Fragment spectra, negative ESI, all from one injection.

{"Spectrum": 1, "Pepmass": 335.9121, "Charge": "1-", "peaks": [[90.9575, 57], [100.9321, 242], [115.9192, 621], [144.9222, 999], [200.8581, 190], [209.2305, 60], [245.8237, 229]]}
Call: Reads as inorganic or metal-containing ion. (p = 0.80). Elutes at 39.4 min. CE 21.5.

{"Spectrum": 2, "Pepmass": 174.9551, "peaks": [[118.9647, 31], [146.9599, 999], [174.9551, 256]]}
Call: Reads as calcium adduct ion (CaC3H3O6-). (p = 0.89). Elutes at 39.3 min. CE 21.5.

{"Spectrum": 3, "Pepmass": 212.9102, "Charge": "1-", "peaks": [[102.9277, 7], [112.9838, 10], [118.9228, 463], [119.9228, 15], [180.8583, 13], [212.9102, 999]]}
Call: Reads as inorganic or metal-containing ion. (p = 0.80). Elutes at 39.3 min. CE 21.5.

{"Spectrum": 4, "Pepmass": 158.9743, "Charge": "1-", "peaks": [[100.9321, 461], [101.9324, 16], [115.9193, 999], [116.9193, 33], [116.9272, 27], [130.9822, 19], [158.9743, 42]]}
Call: Reads as inorganic or metal-containing ion. (p = 0.80). Elutes at 39.4 min. CE 21.5.

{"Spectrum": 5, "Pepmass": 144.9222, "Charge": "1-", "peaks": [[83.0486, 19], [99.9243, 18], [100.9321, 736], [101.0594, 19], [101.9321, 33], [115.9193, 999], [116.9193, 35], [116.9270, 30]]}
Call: Reads as inorganic or metal-containing ion. (p = 0.80). Elutes at 39.5 min. CE 21.5.

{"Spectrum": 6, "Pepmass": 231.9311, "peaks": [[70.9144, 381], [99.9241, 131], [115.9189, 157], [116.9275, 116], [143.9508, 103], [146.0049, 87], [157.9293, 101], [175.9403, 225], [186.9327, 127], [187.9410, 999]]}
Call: Reads as inorganic or metal-containing ion. (p = 0.80). Elutes at 39.4 min. CE 21.5.

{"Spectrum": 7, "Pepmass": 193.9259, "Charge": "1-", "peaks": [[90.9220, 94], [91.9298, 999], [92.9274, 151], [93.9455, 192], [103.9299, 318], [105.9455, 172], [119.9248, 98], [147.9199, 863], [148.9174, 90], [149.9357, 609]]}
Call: Reads as inorganic or metal-containing ion. (p = 0.80). Elutes at 39.4 min. CE 21.5.

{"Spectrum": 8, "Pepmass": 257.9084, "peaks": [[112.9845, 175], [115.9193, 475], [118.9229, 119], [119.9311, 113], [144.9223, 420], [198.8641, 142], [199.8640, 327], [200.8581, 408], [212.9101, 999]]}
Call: Reads as inorganic or metal-containing ion. (p = 0.80). Elutes at 39.4 min. CE 21.5.

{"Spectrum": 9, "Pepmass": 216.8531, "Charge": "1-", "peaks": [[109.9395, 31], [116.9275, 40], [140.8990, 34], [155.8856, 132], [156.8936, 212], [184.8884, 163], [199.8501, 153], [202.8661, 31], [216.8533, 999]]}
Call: Reads as inorganic or metal-containing ion. (p = 0.80). Elutes at 39.4 min. CE 21.5.

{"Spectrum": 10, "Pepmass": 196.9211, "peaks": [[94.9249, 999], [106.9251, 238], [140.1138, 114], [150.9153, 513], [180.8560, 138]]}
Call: Reads as inorganic or metal-containing ion. A better scan would help confirm this. (p = 0.78). Elutes at 39.5 min. CE 21.5.

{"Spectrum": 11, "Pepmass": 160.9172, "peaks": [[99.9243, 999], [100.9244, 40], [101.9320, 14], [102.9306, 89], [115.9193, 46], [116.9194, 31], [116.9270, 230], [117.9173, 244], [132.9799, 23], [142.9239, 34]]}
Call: Reads as inorganic or metal-containing ion. (p = 0.80) The spectrum may be mixed. Elutes at 39.3 min. CE 21.5.

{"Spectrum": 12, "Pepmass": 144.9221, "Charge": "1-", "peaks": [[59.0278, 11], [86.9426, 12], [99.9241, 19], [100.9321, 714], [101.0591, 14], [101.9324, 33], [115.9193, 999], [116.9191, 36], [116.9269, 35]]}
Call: Reads as inorganic or metal-containing ion. (p = 0.80). Elutes at 39.3 min. CE 21.5.

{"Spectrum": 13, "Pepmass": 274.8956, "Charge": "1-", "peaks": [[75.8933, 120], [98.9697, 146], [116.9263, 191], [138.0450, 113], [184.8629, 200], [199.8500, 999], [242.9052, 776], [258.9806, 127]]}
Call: Reads as inorganic or metal-containing ion. (p = 0.80). Elutes at 39.4 min. CE 21.5.

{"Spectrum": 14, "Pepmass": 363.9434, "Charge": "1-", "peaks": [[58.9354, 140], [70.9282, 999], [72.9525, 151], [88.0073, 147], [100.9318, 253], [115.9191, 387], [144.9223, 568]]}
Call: Reads as inorganic or metal-containing ion. (p = 0.80). Elutes at 39.4 min. CE 21.5.

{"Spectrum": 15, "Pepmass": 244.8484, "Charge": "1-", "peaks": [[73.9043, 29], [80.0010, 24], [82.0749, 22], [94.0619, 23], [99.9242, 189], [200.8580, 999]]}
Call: Reads as inorganic or metal-containing ion. A better scan would help confirm this. (p = 0.78). Elutes at 39.4 min. CE 21.5.

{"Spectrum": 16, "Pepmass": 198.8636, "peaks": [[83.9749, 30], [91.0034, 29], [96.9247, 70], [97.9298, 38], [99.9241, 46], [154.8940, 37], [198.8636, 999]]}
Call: Reads as inorganic or metal-containing ion. (p = 0.80). Elutes at 39.4 min. CE 21.5.

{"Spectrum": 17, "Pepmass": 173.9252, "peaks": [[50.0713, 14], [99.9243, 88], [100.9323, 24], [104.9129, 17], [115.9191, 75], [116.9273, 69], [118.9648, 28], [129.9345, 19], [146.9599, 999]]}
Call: Reads as inorganic or metal-containing ion. (p = 0.80). Elutes at 39.4 min. CE 21.5.

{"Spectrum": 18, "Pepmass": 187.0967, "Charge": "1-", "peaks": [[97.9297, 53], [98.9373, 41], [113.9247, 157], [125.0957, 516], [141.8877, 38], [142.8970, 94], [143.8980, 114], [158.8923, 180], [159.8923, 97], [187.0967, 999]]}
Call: Reads as inorganic or metal-containing ion. A better scan would help confirm this. (p = 0.78). Elutes at 39.4 min. CE 21.5.

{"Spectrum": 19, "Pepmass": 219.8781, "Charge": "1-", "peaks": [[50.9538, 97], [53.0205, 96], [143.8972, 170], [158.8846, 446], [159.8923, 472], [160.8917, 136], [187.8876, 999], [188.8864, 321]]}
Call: Reads as inorganic or metal-containing ion. (p = 0.80). Elutes at 39.3 min. CE 21.5.

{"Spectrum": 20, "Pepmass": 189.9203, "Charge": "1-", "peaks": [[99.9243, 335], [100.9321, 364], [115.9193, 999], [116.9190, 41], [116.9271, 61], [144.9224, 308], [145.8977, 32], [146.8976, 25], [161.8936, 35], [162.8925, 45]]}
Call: Reads as inorganic or metal-containing ion. (p = 0.80). Elutes at 39.5 min. CE 21.5.

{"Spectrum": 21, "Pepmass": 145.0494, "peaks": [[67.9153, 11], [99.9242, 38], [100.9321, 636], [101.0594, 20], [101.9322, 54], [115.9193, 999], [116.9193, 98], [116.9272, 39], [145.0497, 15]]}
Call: Reads as inorganic or metal-containing ion. (p = 0.80) The spectrum may be mixed. Elutes at 39.3 min. CE 21.5.

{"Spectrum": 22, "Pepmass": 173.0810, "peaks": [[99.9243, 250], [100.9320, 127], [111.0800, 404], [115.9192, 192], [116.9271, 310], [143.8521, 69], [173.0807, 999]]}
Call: Reads as inorganic or metal-containing ion. (p = 0.80). Elutes at 39.4 min. CE 21.5.

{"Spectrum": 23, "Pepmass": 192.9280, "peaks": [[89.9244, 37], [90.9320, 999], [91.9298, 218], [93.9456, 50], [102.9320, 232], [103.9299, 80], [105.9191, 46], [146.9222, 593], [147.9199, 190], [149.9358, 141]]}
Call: Reads as inorganic or metal-containing ion. (p = 0.80). Elutes at 39.5 min. CE 21.5.

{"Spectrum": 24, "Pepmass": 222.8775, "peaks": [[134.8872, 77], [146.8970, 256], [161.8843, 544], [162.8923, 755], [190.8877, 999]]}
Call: Reads as inorganic or metal-containing ion. (p = 0.80). Elutes at 39.4 min. CE 21.5.

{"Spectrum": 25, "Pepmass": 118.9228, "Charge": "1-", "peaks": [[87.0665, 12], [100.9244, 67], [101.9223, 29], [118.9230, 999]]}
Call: Reads as inorganic or metal-containing ion. A better scan would help confirm this. (p = 0.78) The spectrum may be mixed. Elutes at 39.5 min. CE 21.5.

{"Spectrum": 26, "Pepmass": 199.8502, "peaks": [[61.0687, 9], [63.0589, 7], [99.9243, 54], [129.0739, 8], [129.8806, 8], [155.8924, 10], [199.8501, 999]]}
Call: Reads as inorganic or metal-containing ion. (p = 0.65). Elutes at 39.4 min. CE 21.5.

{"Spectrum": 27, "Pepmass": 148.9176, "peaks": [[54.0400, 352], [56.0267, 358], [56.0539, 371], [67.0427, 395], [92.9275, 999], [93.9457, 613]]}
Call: Reads as inorganic or metal-containing ion. A better scan would help confirm this. (p = 0.78). Elutes at 39.4 min. CE 21.5.

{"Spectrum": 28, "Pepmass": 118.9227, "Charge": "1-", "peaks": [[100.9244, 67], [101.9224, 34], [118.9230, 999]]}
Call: Reads as inorganic or metal-containing ion. A better scan would help confirm this. (p = 0.78) The spectrum may be mixed. Elutes at 39.3 min. CE 21.5.

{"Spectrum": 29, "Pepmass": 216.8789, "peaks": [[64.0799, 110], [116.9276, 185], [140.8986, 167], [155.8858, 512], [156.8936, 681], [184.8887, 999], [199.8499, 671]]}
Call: Reads as inorganic or metal-containing ion. (p = 0.80). Elutes at 39.3 min. CE 21.5.

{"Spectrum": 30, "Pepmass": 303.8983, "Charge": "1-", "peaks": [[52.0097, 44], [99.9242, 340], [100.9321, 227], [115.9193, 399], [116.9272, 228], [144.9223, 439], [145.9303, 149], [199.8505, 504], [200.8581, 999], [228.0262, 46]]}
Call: Reads as inorganic or metal-containing ion. (p = 0.80). Elutes at 39.4 min. CE 21.5.

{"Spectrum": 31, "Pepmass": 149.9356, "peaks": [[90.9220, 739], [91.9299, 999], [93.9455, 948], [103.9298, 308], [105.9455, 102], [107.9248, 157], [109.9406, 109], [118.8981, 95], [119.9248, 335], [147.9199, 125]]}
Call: Reads as inorganic or metal-containing ion. (p = 0.80). Elutes at 39.3 min. CE 21.5.

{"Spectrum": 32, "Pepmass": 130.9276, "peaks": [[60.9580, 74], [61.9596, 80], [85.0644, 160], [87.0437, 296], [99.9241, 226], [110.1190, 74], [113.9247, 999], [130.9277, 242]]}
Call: Reads as inorganic or metal-containing ion. (p = 0.80). Elutes at 39.3 min. CE 21.5.

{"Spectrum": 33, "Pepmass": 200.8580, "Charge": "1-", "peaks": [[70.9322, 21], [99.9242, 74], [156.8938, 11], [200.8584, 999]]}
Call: Reads as inorganic or metal-containing ion. A better scan would help confirm this. (p = 0.78). Elutes at 39.3 min. CE 21.5.

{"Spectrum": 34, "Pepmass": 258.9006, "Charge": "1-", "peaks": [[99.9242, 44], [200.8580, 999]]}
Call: Reads as inorganic or metal-containing ion. A better scan would help confirm this. (p = 0.78). Elutes at 39.4 min. CE 21.5.

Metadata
Source: Solanum lycopersicum
Instrument: Thermo Q Exactive Plus Orbitrap
Preparation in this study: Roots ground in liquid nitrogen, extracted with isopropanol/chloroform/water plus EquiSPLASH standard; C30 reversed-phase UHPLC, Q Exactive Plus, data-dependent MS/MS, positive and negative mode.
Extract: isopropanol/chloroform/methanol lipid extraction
Treatment: control (no waterlogging)
Method: C30 reversed phase, negative mode
Strain: Moneymaker
Material: roots
Dataset: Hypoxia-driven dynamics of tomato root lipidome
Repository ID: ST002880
